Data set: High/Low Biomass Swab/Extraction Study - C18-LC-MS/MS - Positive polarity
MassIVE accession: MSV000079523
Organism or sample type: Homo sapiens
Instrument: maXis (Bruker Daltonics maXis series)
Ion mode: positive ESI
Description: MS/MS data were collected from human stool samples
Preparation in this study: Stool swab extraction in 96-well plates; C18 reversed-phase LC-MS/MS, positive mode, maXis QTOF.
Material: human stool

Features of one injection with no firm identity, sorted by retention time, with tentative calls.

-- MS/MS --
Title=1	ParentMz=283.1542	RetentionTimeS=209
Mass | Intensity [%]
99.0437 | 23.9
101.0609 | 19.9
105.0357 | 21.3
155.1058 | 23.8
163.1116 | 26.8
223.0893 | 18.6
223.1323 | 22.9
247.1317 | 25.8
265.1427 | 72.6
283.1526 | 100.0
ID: Main product ions: 265.1427 C15H21O4+, 247.1317 C15H19O3+, 163.1116 C11H15O+. Ion formula C15H23O5+; adduct and structure open.

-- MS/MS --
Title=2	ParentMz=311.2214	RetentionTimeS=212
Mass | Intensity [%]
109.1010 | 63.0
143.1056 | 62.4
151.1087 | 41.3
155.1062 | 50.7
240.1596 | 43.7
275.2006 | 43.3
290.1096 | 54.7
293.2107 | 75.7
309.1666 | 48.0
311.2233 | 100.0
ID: Main product ions: 293.2107 C18H29O3+, 143.1056 C8H15O2+, 109.1010 C8H13+. Ion formula probably C18H31O4+.

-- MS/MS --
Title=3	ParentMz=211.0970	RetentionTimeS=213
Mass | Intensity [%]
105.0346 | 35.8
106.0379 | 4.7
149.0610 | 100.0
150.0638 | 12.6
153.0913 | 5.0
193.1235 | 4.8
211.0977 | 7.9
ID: [M+H]+ of C11H14O4, probably 2-(2-Hydroxyethoxy)ethyl benzoate, O=C(OCCOCCO)c1ccccc1. A better scan would help confirm this. Confidence 0.75.
Chance of each structure for C11H14O4 [M+H]+: 0.75 2-(2-Hydroxyethoxy)ethyl benzoate, O=C(OCCOCCO)c1ccccc1 | 0.25 not listed

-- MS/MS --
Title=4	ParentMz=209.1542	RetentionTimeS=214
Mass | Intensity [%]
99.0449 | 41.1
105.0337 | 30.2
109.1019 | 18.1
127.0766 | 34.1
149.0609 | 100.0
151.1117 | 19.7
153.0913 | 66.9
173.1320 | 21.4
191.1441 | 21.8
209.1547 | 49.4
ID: Main product ions: 153.0913 C9H13O2+, 127.0766 C7H11O2+, 105.0337 C7H5O+, 99.0449 C5H7O2+. Likely formula C13H20O2 ([M+H]+, ion C13H21O2+). Confidence 0.91.
Chance of each structure for C13H20O2 [M+H]+: 0.06 CC(=O)C=CC12OC1(C)CCCC2(C)C | 0.04 hydroxy-beta-ionone, CC(=O)C=CC1=C(C)CC(O)CC1(C)C | 0.90 not listed

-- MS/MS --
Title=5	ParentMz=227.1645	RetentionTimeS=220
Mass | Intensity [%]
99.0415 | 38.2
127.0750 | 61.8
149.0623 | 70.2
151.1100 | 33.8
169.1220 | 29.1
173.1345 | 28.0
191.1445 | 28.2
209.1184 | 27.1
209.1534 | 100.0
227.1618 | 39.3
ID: Peaks explained: 209.1534 C13H21O2+, 191.1445 C13H19O+, 169.1220 C10H17O2+, 127.0750 C7H11O2+. Ion formula C13H23O3+; adduct and structure open. Some main peaks are unassigned, so the spectrum may be mixed.

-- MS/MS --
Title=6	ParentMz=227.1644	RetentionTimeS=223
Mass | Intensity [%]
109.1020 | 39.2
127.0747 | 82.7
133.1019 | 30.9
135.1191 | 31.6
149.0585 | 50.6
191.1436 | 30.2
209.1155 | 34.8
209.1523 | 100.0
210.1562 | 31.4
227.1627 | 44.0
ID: Ion formula C13H23O3+; adduct and structure open.

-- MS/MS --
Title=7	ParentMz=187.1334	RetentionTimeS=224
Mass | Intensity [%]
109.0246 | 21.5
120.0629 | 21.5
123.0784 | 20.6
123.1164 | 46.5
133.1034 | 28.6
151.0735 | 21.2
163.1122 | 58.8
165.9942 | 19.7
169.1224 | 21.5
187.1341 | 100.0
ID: Losses from the precursor: H2O to 169.1224, CH2O2 + H2O to 123.1164.

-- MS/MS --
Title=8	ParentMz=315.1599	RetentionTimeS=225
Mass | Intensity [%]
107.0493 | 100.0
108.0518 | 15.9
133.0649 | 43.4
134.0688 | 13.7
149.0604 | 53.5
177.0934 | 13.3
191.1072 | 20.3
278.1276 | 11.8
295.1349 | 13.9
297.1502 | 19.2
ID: [M+H]+ of C19H22O4; probably Platyphyllonol, O=C(CCc1ccc(O)cc1)CC(O)CCc1ccc(O)cc1 or a near isomer. Confidence 0.77.
Chance of each structure for C19H22O4 [M+H]+: 0.33 Platyphyllonol, O=C(CCc1ccc(O)cc1)CC(O)CCc1ccc(O)cc1 | 0.67 not listed

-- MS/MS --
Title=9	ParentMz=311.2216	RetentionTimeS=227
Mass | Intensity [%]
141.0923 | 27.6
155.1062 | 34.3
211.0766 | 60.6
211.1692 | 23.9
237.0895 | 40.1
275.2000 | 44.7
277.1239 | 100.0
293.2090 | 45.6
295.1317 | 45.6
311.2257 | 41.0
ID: Ion formula probably C18H31O4+. Some main peaks are unassigned, so the spectrum may be mixed.

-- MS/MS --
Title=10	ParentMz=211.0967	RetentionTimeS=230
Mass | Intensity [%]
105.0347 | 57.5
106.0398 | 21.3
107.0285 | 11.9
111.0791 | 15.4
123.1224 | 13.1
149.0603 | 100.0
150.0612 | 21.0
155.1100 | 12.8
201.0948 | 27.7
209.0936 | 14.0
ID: Likely formula C11H14O4 ([M+H]+, ion C11H15O4+).

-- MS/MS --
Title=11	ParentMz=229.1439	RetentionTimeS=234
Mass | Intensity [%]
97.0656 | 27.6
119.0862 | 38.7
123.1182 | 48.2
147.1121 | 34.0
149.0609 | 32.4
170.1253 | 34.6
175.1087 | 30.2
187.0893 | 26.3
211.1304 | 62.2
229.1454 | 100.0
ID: Ion formula probably C12H21O4+. Some main peaks are unassigned, so the spectrum may be mixed.

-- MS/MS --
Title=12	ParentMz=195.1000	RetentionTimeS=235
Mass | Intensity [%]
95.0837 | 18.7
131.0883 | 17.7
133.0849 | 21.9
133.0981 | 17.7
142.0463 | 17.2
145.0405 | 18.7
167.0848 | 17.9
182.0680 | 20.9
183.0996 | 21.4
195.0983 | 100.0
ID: Ion formula C9H16NaO3+; adduct and structure open. This ion alone may not settle the call. Some main peaks are unassigned, so the spectrum may be mixed.

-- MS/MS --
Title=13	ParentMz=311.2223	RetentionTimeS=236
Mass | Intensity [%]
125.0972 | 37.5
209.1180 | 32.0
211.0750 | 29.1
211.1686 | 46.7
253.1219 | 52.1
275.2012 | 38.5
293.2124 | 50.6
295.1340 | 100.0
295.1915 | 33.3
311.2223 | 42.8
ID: Ion formula probably C18H31O4+. Confidence 0.80.

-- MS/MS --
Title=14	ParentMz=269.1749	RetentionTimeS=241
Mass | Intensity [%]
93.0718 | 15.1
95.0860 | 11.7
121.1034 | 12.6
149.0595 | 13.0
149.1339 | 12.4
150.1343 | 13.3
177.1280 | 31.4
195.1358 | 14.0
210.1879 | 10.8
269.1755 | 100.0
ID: Ion formula probably C15H25O4+.

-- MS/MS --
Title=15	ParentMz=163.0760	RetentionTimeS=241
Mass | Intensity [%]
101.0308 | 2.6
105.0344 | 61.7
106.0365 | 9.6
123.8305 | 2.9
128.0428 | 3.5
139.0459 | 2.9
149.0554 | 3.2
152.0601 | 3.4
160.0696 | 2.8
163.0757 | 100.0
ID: Likely formula C10H10O2 ([M+H]+, ion C10H11O2+). Confidence 0.83.
Chance of each structure for C10H10O2 [M+H]+: 0.39 Benzoylacetone, CC(=O)CC(=O)c1ccccc1 | 0.13 1-(7-methoxycyclohepta-1,3,4,6-tetraen-1-yl)ethanone, COC1=CC=C=CC=C1C(C)=O | 0.09 Allyl benzoate, C=CCOC(=O)c1ccccc1 | 0.39 not listed

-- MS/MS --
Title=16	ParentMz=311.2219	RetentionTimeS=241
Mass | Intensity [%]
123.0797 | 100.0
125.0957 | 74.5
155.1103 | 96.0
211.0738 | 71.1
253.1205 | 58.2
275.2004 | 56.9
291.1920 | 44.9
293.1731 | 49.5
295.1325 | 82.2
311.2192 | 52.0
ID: Ion formula probably C18H31O4+. Some main peaks are unassigned, so the spectrum may be mixed.

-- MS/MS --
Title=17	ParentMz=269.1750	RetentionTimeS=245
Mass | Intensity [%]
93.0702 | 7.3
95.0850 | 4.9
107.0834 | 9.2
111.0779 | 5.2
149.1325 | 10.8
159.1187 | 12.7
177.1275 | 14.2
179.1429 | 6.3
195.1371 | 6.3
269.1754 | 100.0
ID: Likely formula C15H24O4 ([M+H]+, ion C15H25O4+).

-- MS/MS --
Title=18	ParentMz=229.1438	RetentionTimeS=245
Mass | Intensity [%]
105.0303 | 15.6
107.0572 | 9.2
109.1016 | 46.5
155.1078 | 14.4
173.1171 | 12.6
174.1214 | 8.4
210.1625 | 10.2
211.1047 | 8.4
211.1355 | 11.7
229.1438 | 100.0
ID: Fragment formulas: 173.1171 C9H17O3+, 155.1078 C9H15O2+, 109.1016 C8H13+. Ion formula probably C12H21O4+.

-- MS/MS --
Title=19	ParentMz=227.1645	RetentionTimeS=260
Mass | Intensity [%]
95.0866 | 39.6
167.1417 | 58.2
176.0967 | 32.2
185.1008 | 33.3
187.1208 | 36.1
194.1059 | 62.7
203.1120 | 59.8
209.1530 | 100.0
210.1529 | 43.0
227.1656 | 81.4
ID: Ion formula probably C13H23O3+. Some main peaks are unassigned, so the spectrum may be mixed.

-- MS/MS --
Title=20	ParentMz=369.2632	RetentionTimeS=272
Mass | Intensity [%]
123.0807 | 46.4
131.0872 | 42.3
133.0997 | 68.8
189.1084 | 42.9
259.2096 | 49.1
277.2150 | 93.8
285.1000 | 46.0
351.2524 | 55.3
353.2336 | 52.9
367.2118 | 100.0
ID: Ion formula probably C21H37O5+. A better scan would help confirm this. Some main peaks are unassigned, so the spectrum may be mixed.

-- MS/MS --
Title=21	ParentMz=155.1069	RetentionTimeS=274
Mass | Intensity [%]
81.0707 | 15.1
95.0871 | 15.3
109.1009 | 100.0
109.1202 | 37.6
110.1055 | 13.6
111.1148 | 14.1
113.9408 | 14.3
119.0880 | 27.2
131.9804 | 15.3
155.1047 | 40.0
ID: Ion formula C9H15O2+; adduct and structure open.

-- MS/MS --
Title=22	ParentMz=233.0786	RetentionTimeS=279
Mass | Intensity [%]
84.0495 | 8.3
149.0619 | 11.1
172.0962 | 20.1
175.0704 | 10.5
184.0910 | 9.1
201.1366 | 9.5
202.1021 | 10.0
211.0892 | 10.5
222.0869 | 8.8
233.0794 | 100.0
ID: Ion formula probably C11H14NaO4+. This ion alone may not settle the call.

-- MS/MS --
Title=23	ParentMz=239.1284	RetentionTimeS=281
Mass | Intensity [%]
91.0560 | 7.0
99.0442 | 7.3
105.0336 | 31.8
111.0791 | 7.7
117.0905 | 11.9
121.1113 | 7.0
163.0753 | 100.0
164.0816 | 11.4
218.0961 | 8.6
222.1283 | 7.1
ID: Likely formula C13H18O4 ([M+H]+, ion C13H19O4+). Class: Benzene and substituted derivatives. Confidence 0.80.
Chance of each structure for C13H18O4 [M+H]+: 0.37 1-(2-hydroxypropoxy)propan-2-yl benzoate, CC(O)COCC(C)OC(=O)c1ccccc1 | 0.07 1-(1-hydroxypropan-2-yloxy)propan-2-yl benzoate, CC(CO)OCC(C)OC(=O)c1ccccc1 | 0.56 not listed

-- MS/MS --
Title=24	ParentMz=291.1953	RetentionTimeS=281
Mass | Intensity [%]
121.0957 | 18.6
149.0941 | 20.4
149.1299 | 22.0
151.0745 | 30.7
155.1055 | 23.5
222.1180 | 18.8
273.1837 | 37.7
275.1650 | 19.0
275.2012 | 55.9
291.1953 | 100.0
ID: Main product ions: 275.1650 C17H23O3+, 273.1837 C18H25O2+, 155.1055 C9H15O2+, 151.0745 C9H11O2+. Ion formula probably C18H27O3+.

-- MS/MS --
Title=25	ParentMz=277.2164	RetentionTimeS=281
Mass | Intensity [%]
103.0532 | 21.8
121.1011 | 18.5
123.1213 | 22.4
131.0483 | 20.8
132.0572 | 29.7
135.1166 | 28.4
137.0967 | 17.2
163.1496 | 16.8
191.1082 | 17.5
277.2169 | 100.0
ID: Fragments: 191.1082 C12H15O2+, 137.0967 C9H13O+, 135.1166 C10H15+, 131.0483 C9H7O+, 121.1011 C9H13+, 103.0532 C8H7+. Ion formula probably C18H29O2+.

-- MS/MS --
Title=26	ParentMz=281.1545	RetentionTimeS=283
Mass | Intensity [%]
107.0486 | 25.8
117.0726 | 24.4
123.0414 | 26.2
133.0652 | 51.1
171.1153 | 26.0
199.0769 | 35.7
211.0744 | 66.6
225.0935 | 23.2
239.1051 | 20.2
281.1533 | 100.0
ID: Fragment formulas: 211.0744 C14H11O2+, 133.0652 C9H9O+. Ion formula probably C19H21O2+. Some main peaks are unassigned, so the spectrum may be mixed.

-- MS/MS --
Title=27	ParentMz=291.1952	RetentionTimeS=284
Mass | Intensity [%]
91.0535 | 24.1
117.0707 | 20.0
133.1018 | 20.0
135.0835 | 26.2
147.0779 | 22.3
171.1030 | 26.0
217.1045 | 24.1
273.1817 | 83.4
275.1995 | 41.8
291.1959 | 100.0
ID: Ion formula probably C18H27O3+.

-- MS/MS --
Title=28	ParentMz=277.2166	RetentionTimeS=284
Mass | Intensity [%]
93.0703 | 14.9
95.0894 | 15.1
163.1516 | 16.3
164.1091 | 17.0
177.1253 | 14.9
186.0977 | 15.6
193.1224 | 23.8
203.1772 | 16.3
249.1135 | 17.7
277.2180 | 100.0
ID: Ion formula probably C18H29O2+. Some main peaks are unassigned, so the spectrum may be mixed.

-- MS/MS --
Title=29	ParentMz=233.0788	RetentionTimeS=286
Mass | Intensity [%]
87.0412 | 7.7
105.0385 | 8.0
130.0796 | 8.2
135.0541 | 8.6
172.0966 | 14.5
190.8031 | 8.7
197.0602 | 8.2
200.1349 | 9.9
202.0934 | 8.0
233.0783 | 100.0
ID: Ion formula probably C11H14NaO4+. This ion alone may not settle the call.

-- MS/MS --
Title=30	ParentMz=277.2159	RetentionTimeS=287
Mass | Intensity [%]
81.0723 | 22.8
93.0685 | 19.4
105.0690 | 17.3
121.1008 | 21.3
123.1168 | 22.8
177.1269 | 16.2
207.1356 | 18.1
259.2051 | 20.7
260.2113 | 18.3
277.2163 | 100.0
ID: Peaks explained: 259.2051 C18H27O+, 123.1168 C9H15+, 121.1008 C9H13+, 93.0685 C7H9+. Ion formula probably C18H29O2+.

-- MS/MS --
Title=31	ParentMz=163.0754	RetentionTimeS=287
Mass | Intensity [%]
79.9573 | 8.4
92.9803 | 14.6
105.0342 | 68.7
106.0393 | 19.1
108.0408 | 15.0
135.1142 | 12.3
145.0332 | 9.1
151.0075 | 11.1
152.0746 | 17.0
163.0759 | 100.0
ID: Ion formula probably C10H11O2+.

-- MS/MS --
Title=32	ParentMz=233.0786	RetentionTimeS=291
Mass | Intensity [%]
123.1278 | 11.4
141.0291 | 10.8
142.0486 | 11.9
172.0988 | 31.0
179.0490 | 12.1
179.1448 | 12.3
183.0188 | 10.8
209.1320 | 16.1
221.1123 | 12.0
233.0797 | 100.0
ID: Ion formula probably C11H14NaO4+. This ion alone may not settle the call. Some main peaks are unassigned, so the spectrum may be mixed.

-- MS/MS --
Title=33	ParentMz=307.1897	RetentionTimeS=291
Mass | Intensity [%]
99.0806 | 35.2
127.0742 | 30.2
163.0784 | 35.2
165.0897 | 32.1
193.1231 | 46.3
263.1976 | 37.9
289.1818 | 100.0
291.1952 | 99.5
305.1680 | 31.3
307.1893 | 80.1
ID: Ion formula probably C18H27O4+. A better scan would help confirm this.

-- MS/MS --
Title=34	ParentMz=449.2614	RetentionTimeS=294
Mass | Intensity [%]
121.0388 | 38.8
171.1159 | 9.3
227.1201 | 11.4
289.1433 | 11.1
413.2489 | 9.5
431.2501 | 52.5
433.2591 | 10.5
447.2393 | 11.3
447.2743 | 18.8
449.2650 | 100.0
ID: Losses from the precursor: H2O to 431.2501.
